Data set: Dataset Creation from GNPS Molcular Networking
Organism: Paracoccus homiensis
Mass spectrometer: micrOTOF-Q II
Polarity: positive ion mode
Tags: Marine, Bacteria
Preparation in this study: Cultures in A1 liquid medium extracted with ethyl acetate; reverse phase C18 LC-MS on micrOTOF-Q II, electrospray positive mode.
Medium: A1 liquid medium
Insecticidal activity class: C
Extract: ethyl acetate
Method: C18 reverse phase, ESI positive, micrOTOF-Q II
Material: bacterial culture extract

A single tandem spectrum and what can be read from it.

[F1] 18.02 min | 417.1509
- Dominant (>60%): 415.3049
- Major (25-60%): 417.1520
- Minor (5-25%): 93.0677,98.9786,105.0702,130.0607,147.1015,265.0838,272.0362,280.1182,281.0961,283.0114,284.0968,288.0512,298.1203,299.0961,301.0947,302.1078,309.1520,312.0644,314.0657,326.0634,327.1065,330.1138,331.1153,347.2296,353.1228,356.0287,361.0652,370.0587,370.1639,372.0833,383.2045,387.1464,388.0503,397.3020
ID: Small ions: 147.1015 C7H15O3+, 105.0702 C8H9+.
